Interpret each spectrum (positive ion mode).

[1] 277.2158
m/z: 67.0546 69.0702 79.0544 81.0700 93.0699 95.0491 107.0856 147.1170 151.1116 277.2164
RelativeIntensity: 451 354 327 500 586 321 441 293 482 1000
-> Tentatively the lipid FA 18:3;O (C18H30O3, [M+H-H2O]+). (p = 0.55). Retention 6.5 min.
Peak formulas, by exact mass: 277.2164 = C18H29O2+ (precursor); 151.1116 = C10H15O+; 147.1170 = C11H15+; 107.0856 = C8H11+; 95.0491 = C6H7O+; 93.0699 = C7H9+; 81.0700 = C6H9+; 79.0544 = C6H7+; 69.0702 = C5H9+; 67.0546 = C5H7+

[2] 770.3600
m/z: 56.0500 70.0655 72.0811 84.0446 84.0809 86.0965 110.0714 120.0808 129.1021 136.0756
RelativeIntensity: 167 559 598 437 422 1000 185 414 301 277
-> By mass alone: 136.0756 C8H10NO+, 129.1021 C6H13N2O+, 120.0808 C8H10N+, 110.0714 C5H8N3+, 86.0965 C5H12N+, 84.0809 C5H10N+, 84.0446 C4H6NO+, 72.0811 C4H10N+, 70.0655 C4H8N+, 56.0500 C3H6N+. Formula: undetermined. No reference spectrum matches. Retention 5.5 min.

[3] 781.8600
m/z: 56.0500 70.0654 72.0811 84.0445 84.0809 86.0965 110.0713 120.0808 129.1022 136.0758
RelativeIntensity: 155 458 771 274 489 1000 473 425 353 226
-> By mass alone: 136.0758 C8H10NO+, 129.1022 C6H13N2O+, 120.0808 C8H10N+, 110.0713 C5H8N3+, 86.0965 C5H12N+, 84.0809 C5H10N+, 84.0445 C4H6NO+, 72.0811 C4H10N+, 70.0654 C4H8N+, 56.0500 C3H6N+. Formula: undetermined. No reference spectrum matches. Retention 4.7 min.

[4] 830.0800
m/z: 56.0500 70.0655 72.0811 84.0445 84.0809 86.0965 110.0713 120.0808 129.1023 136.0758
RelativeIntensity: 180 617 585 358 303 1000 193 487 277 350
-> By mass alone: 136.0758 C8H10NO+, 129.1023 C6H13N2O+, 120.0808 C8H10N+, 110.0713 C5H8N3+, 86.0965 C5H12N+, 84.0809 C5H10N+, 84.0445 C4H6NO+, 72.0811 C4H10N+, 70.0655 C4H8N+, 56.0500 C3H6N+. Formula: undetermined. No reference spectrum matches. Retention 5.2 min.

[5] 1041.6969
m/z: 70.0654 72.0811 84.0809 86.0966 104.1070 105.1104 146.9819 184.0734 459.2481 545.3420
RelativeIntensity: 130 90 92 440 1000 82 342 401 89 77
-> By mass alone: 104.1070 C5H14NO+, 86.0966 C5H12N+, 84.0809 C5H10N+, 72.0811 C4H10N+, 70.0654 C4H8N+. Formula: undetermined. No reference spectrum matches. Retention 6.3 min.

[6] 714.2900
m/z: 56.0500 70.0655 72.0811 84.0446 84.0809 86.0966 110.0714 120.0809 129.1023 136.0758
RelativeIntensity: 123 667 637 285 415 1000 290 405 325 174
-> By mass alone: 136.0758 C8H10NO+, 129.1023 C6H13N2O+, 120.0809 C8H10N+, 110.0714 C5H8N3+, 86.0966 C5H12N+, 84.0809 C5H10N+, 84.0446 C4H6NO+, 72.0811 C4H10N+, 70.0655 C4H8N+, 56.0500 C3H6N+. Formula: undetermined. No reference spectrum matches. Retention 4.6 min.

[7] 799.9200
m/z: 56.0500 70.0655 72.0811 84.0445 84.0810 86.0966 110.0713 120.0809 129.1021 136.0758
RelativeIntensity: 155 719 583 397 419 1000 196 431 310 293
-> By mass alone: 136.0758 C8H10NO+, 129.1021 C6H13N2O+, 120.0809 C8H10N+, 110.0713 C5H8N3+, 86.0966 C5H12N+, 84.0810 C5H10N+, 84.0445 C4H6NO+, 72.0811 C4H10N+, 70.0655 C4H8N+, 56.0500 C3H6N+. Formula: undetermined. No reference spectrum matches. Retention 5.5 min.

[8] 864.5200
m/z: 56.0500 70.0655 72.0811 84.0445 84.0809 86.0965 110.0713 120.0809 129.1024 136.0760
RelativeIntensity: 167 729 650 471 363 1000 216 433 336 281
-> By mass alone: 136.0760 C8H10NO+, 129.1024 C6H13N2O+, 120.0809 C8H10N+, 110.0713 C5H8N3+, 86.0965 C5H12N+, 84.0809 C5H10N+, 84.0445 C4H6NO+, 72.0811 C4H10N+, 70.0655 C4H8N+, 56.0500 C3H6N+. Formula: undetermined. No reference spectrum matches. Retention 5.6 min.

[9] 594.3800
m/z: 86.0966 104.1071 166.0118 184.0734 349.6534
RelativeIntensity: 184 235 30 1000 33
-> Tentatively the lipid PC 21:1;O (C29H56NO9P, [M+H]+). (p = 0.53). Retention 6.6 min.
Peak formulas, by exact mass: 184.0734 = C5H15NO4P+; 104.1071 = C5H14NO+; 86.0966 = C5H12N+

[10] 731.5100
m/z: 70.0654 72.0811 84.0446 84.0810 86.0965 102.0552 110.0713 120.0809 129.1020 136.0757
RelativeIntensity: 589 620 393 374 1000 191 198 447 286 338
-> By mass alone: 136.0757 C8H10NO+, 120.0809 C8H10N+, 110.0713 C5H8N3+, 102.0552 C4H8NO2+, 86.0965 C5H12N+, 84.0810 C5H10N+, 84.0446 C4H6NO+, 72.0811 C4H10N+, 70.0654 C4H8N+. Formula: undetermined. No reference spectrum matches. Retention 5.4 min.

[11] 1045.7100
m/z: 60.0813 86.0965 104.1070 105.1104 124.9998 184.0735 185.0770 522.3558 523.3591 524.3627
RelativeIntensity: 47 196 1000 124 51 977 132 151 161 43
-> Composition C52H105N2O14P2+; not identified further. What was isolated is the M+2 isotope of that ion. (p = 0.97). Retention 6.4 min.

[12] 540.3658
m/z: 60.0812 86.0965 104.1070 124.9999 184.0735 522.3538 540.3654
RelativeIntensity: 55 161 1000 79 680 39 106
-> Likely formula C26H54NO8P ([M+H]+, ion C26H55NO8P+). Likely class: Glycerophospholipids. (p = 0.95). Retention 6.3 min.
Peak formulas, by exact mass: 540.3654 = C26H55NO8P+ (precursor); 184.0735 = C5H15NO4P+; 124.9999 = C2H6O4P+; 104.1070 = C5H14NO+; 86.0965 = C5H12N+; 60.0812 = C3H10N+

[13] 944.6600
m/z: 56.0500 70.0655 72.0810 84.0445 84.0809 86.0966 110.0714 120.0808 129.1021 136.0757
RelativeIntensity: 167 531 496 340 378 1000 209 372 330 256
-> By mass alone: 136.0757 C8H10NO+, 129.1021 C6H13N2O+, 120.0808 C8H10N+, 110.0714 C5H8N3+, 86.0966 C5H12N+, 84.0809 C5H10N+, 84.0445 C4H6NO+, 72.0810 C4H10N+, 70.0655 C4H8N+, 56.0500 C3H6N+. Formula: undetermined. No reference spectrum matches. Retention 5.6 min.

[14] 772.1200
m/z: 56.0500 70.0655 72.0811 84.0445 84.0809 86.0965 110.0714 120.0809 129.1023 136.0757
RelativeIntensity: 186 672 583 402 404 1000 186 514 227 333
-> By mass alone: 136.0757 C8H10NO+, 129.1023 C6H13N2O+, 120.0809 C8H10N+, 110.0714 C5H8N3+, 86.0965 C5H12N+, 84.0809 C5H10N+, 84.0445 C4H6NO+, 72.0811 C4H10N+, 70.0655 C4H8N+, 56.0500 C3H6N+. Formula: undetermined. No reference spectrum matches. Retention 5.3 min.

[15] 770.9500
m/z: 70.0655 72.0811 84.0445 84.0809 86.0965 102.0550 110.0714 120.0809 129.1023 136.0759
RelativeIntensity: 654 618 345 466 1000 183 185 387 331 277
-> By mass alone: 136.0759 C8H10NO+, 129.1023 C6H13N2O+, 120.0809 C8H10N+, 110.0714 C5H8N3+, 102.0550 C4H8NO2+, 86.0965 C5H12N+, 84.0809 C5H10N+, 84.0445 C4H6NO+, 72.0811 C4H10N+, 70.0655 C4H8N+. Formula: undetermined. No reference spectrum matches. Retention 5.6 min.

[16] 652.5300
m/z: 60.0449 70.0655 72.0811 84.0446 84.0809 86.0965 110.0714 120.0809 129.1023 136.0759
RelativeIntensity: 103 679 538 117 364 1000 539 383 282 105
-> By mass alone: 136.0759 C8H10NO+, 129.1023 C6H13N2O+, 120.0809 C8H10N+, 110.0714 C5H8N3+, 86.0965 C5H12N+, 84.0809 C5H10N+, 84.0446 C4H6NO+, 72.0811 C4H10N+, 70.0655 C4H8N+, 60.0449 C2H6NO+. Formula: undetermined. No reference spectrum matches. Retention 4.5 min.

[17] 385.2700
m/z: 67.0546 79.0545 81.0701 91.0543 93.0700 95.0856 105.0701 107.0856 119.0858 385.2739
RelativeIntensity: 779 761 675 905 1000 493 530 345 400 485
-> Best ion formula, uncertain: C18H42O6P+. May be an in-source fragment. (p = 0.80). Retention 5.9 min.
Peak formulas, by exact mass: 385.2739 = C18H42O6P+ (precursor); 119.0858 = C9H11+; 107.0856 = C8H11+; 105.0701 = C8H9+; 95.0856 = C7H11+; 93.0700 = C7H9+; 91.0543 = C7H7+; 81.0701 = C6H9+; 79.0545 = C6H7+; 67.0546 = C5H7+

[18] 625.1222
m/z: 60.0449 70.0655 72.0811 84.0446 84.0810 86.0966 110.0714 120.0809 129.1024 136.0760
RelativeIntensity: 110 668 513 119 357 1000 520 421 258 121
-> By mass alone: 136.0760 C8H10NO+, 129.1024 C6H13N2O+, 120.0809 C8H10N+, 110.0714 C5H8N3+, 86.0966 C5H12N+, 84.0810 C5H10N+, 84.0446 C4H6NO+, 72.0811 C4H10N+, 70.0655 C4H8N+, 60.0449 C2H6NO+. Formula: undetermined. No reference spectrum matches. Retention 4.5 min.

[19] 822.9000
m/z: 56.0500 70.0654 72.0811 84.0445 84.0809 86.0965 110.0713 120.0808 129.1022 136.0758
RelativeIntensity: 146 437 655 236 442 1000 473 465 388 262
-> By mass alone: 136.0758 C8H10NO+, 129.1022 C6H13N2O+, 120.0808 C8H10N+, 110.0713 C5H8N3+, 86.0965 C5H12N+, 84.0809 C5H10N+, 84.0445 C4H6NO+, 72.0811 C4H10N+, 70.0654 C4H8N+, 56.0500 C3H6N+. Formula: undetermined. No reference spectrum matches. Retention 4.7 min.

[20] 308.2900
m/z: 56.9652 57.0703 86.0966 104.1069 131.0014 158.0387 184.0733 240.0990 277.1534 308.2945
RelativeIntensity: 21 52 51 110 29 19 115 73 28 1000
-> By mass alone: 104.1069 C5H14NO+, 86.0966 C5H12N+, 57.0703 C4H9+. Formula: undetermined. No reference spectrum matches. Retention 6.3 min.

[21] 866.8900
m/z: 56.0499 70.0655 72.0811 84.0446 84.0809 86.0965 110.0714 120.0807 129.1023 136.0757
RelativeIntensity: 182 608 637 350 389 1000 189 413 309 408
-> By mass alone: 136.0757 C8H10NO+, 129.1023 C6H13N2O+, 120.0807 C8H10N+, 110.0714 C5H8N3+, 86.0965 C5H12N+, 84.0809 C5H10N+, 84.0446 C4H6NO+, 72.0811 C4H10N+, 70.0655 C4H8N+, 56.0499 C3H6N+. Formula: undetermined. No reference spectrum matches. Retention 5.5 min.

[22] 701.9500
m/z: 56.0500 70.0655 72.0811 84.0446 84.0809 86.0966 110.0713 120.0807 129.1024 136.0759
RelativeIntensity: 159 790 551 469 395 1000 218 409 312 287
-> By mass alone: 136.0759 C8H10NO+, 129.1024 C6H13N2O+, 120.0807 C8H10N+, 110.0713 C5H8N3+, 86.0966 C5H12N+, 84.0809 C5H10N+, 84.0446 C4H6NO+, 72.0811 C4H10N+, 70.0655 C4H8N+, 56.0500 C3H6N+. Formula: undetermined. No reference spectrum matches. Retention 5.2 min.

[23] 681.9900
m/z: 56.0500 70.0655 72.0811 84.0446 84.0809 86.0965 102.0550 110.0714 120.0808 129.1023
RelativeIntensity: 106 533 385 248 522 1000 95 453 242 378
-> By mass alone: 129.1023 C6H13N2O+, 120.0808 C8H10N+, 110.0714 C5H8N3+, 102.0550 C4H8NO2+, 86.0965 C5H12N+, 84.0809 C5H10N+, 84.0446 C4H6NO+, 72.0811 C4H10N+, 70.0655 C4H8N+, 56.0500 C3H6N+. Formula: undetermined. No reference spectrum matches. Retention 4.4 min.

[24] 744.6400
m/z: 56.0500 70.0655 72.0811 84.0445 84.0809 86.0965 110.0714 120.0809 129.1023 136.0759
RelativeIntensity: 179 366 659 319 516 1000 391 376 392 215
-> By mass alone: 136.0759 C8H10NO+, 129.1023 C6H13N2O+, 120.0809 C8H10N+, 110.0714 C5H8N3+, 86.0965 C5H12N+, 84.0809 C5H10N+, 84.0445 C4H6NO+, 72.0811 C4H10N+, 70.0655 C4H8N+, 56.0500 C3H6N+. Formula: undetermined. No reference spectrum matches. Retention 4.6 min.

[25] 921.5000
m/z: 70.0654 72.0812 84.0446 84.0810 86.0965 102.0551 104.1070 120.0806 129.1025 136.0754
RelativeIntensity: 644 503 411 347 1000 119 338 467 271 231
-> By mass alone: 129.1025 C6H13N2O+, 120.0806 C8H10N+, 104.1070 C5H14NO+, 102.0551 C4H8NO2+, 86.0965 C5H12N+, 84.0810 C5H10N+, 84.0446 C4H6NO+, 72.0812 C4H10N+, 70.0654 C4H8N+. Formula: undetermined. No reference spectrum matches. Retention 6.4 min.

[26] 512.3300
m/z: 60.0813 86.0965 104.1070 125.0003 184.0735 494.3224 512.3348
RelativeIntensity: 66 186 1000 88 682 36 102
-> By mass alone: 104.1070 C5H14NO+, 86.0965 C5H12N+, 60.0813 C3H10N+. Formula: undetermined. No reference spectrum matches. Retention 5.7 min.

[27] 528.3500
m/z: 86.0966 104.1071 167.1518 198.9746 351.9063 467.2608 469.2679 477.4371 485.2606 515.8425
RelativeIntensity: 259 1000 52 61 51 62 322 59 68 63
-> By mass alone: 104.1071 C5H14NO+, 86.0966 C5H12N+. Formula: undetermined. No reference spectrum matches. Retention 6.6 min.

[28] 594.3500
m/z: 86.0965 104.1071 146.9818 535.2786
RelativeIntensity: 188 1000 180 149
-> Tentatively the lipid LPC 22:4 (C30H54NO7P, [M+Na]+). (p = 0.62). Retention 6.5 min.
Peak formulas, by exact mass: 535.2786 = C27H45NaO7P+ (C3H9N lost); 146.9818 = C2H5NaO4P+; 104.1071 = C5H14NO+; 86.0965 = C5H12N+

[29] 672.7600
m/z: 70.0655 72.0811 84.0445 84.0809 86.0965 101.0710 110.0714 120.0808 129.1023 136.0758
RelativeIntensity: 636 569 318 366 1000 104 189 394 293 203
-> By mass alone: 136.0758 C8H10NO+, 129.1023 C6H13N2O+, 120.0808 C8H10N+, 110.0714 C5H8N3+, 101.0710 C4H9N2O+, 86.0965 C5H12N+, 84.0809 C5H10N+, 84.0445 C4H6NO+, 72.0811 C4H10N+, 70.0655 C4H8N+. Formula: undetermined. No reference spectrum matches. Retention 4.7 min.

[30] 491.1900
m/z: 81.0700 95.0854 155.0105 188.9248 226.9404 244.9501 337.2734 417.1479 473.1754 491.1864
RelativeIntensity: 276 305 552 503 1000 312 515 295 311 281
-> By mass alone: 95.0854 C7H11+, 81.0700 C6H9+. Formula: undetermined. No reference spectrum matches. Retention 6.3 min.

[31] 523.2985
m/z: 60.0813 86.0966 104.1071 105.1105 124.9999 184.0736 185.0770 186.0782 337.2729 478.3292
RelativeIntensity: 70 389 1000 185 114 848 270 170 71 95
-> By mass alone: 104.1071 C5H14NO+, 86.0966 C5H12N+, 60.0813 C3H10N+. Tentative formulas, best first: C25H44N2NaO8+ (75% of fragment height). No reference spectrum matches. Retention 6.1 min.

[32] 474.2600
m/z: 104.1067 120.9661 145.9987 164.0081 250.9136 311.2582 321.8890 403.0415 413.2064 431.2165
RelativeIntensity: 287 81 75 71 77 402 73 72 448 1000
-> Tentatively the lipid LPE 16:1 (C21H42NO7P, [M+Na]+). (p = 0.54). Retention 5.8 min.
Peak formulas, by exact mass: 431.2165 = C19H37NaO7P+ (C2H5N lost); 413.2064 = C19H35NaO6P+ (C2H7NO lost); 311.2582 = C19H35O3+; 164.0081 = C2H8NNaO4P+; 145.9987 = C2H6NNaO3P+; 104.1067 = C5H14NO+

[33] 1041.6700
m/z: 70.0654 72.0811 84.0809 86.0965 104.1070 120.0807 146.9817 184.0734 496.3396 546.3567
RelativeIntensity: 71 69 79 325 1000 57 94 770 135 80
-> By mass alone: 120.0807 C8H10N+, 104.1070 C5H14NO+, 86.0965 C5H12N+, 84.0809 C5H10N+, 72.0811 C4H10N+, 70.0654 C4H8N+. Formula: undetermined. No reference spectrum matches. Retention 6.2 min.

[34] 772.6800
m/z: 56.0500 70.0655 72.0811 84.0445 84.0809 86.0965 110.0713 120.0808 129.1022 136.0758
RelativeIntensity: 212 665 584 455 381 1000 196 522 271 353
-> By mass alone: 136.0758 C8H10NO+, 129.1022 C6H13N2O+, 120.0808 C8H10N+, 110.0713 C5H8N3+, 86.0965 C5H12N+, 84.0809 C5H10N+, 84.0445 C4H6NO+, 72.0811 C4H10N+, 70.0655 C4H8N+, 56.0500 C3H6N+. Formula: undetermined. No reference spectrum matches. Retention 5.3 min.

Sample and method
Organism: Mus musculus
Mass spectrometer: Q Exactive
Material: colon
Method: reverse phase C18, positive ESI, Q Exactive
Extract: methanol-water (1:1)
Dataset: ABX 3D Mouse Plates 1-16
Tags: 3DMouse
Repository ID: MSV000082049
